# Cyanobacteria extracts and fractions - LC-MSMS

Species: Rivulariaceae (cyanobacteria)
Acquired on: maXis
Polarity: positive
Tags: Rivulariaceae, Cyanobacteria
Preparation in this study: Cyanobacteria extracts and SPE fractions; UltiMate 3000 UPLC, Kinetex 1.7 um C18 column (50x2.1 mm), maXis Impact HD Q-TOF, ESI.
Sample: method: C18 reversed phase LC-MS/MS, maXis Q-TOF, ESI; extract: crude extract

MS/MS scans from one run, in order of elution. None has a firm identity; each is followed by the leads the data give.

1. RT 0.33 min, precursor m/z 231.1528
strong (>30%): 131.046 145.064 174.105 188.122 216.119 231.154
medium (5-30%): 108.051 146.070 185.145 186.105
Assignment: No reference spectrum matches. No formula scored well. Precursor loses CH2O2 to 185.145.

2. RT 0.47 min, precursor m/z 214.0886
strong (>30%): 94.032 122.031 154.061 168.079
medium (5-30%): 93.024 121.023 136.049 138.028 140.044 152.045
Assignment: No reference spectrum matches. No formula scored well.

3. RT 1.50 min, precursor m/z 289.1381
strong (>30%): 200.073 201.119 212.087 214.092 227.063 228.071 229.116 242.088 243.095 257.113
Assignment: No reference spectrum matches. No formula scored well. Precursor loses C2H6O to 243.095, C2H4O2 to 229.116.

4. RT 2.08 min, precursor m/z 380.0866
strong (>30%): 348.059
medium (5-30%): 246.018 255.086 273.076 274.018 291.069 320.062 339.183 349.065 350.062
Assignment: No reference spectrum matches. No formula scored well.

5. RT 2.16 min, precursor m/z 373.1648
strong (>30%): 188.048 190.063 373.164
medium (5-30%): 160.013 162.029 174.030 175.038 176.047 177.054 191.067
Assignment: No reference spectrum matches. No formula scored well.

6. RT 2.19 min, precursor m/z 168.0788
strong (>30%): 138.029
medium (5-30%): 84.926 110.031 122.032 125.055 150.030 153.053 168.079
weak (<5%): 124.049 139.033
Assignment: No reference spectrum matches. Tentative formulas, best first: C7H10N3O2+ (33% of fragment height).

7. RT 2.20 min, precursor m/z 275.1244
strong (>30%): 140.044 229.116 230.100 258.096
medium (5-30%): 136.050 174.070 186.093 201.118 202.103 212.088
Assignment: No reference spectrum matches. No formula scored well. Precursor loses NH3 to 258.096, CH3NO to 230.100, CH2O2 to 229.116. By mass alone: 140.044 C5H6N3O2+.

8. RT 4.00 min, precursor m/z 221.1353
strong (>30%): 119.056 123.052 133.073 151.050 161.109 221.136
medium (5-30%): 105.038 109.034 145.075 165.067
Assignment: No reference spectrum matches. No formula scored well.

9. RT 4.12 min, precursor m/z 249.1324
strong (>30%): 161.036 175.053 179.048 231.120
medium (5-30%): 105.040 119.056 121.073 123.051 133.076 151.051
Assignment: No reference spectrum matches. No formula scored well. Precursor loses H2O to 231.120. By mass alone: 133.076 C8H9N2+.

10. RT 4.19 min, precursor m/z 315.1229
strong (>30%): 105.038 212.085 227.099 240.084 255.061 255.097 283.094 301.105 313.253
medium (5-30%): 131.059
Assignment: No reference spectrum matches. No formula scored well. Precursor loses CH4O to 283.094, C2H4O2 to 255.097.

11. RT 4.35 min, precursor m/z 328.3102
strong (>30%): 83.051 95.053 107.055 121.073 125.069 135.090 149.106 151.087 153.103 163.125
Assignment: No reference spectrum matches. No formula scored well.

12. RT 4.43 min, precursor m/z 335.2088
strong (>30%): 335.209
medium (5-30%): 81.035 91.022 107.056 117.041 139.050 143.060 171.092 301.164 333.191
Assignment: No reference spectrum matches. No formula scored well. By mass alone: 81.035 C5H5O+.

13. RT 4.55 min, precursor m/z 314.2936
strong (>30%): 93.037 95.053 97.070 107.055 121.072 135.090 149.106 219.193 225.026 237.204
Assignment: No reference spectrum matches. No formula scored well.

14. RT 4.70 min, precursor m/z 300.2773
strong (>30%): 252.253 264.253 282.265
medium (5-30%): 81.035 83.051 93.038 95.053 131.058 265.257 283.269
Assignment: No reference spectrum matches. No formula scored well. Precursor loses H2O to 282.265, 2 H2O to 264.253.

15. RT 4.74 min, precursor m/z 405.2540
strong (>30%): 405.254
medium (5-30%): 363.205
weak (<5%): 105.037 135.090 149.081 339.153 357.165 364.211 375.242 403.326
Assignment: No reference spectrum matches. No formula scored well. Precursor loses CH2O to 375.242, C3H6 to 363.205.

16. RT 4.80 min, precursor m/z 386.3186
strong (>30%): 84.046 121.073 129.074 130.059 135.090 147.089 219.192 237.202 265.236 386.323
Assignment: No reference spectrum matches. No formula scored well.

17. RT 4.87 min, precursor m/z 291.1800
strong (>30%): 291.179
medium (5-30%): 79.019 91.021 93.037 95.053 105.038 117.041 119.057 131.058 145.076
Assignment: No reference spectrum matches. No formula scored well. By mass alone: 79.019 C5H3O+.

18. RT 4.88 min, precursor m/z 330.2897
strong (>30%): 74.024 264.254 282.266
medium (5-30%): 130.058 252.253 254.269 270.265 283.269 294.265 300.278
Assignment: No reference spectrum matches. No formula scored well. Precursor loses CH2O to 300.278, 2 H2O to 294.265, C2H4O2 to 270.265. By mass alone: 74.024 C2H4NO2+.

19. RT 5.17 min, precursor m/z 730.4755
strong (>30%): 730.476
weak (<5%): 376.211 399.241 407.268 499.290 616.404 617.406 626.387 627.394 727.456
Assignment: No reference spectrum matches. Tentative formulas, best first: C45H64NO7+ (84% of fragment height).

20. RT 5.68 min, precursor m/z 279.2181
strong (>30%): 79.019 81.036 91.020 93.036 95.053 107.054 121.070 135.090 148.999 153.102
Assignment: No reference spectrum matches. No formula scored well.

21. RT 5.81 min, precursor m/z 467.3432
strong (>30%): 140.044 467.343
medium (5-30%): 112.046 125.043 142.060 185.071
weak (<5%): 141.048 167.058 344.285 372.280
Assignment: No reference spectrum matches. No formula scored well. By mass alone: 142.060 C5H8N3O2+, 140.044 C5H6N3O2+.

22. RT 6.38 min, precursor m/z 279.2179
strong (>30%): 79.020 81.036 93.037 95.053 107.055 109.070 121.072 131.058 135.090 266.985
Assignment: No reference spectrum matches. No formula scored well.

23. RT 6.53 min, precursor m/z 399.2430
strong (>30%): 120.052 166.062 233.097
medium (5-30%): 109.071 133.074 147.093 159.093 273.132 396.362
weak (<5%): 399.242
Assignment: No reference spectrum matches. Tentative formulas, best first: C22H31N4O3+ (66% of fragment height).

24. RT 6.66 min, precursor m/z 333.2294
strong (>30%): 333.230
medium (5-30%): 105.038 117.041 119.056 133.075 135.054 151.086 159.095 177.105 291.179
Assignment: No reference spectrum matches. No formula scored well. Precursor loses C3H6 to 291.179.

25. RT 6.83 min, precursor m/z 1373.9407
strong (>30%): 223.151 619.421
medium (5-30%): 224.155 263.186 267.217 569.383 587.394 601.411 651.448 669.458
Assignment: [M+H]+ of C74H132O22, probably Symplocolide A, COC1CC(O)CC(=O)OC(C(C)C(O)C(C)CCC2CC(OC)CC(C)O2)C(C)C(O)CC(O)C(C)C(OC)CC2CC=CC(CC(OC)CC(O)CC(=O)OC(C(C)C(O)C(C)CCC3CC(OC)CC(C)O3)C(C)C(O)CC(O)C(C)C(OC)CC3CC=CC(C1)O3)O2. Much of the strong signal is not assigned to this ion.

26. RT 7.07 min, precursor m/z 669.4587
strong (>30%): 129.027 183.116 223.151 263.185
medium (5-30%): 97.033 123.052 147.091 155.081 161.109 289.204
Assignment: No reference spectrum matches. No formula scored well. By mass alone: 147.091 C9H11N2+.

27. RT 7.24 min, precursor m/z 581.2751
strong (>30%): 579.260 581.275 [C31H42NaO9+ precursor]
medium (5-30%): 299.049 355.059 520.243 521.249 [C29H38NaO7+] 548.240 549.247 [C30H38NaO8+] 550.254 551.262 [C30H40NaO8+]
Assignment: Ion formula probably C31H42NaO9+.

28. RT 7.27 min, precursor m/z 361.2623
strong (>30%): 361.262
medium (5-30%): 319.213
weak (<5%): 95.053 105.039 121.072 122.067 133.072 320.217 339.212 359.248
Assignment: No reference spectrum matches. Tentative formulas, best first: C19H37O6+ (32% of fragment height). Precursor loses C3H6 to 319.213.

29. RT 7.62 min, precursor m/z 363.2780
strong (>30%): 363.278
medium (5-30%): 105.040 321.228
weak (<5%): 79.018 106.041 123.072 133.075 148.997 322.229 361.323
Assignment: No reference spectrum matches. No formula scored well. Precursor loses C3H6 to 321.228. By mass alone: 79.018 C5H3O+.

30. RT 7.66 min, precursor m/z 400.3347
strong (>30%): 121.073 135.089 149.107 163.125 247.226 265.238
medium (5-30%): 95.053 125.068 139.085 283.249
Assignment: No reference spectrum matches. No formula scored well.
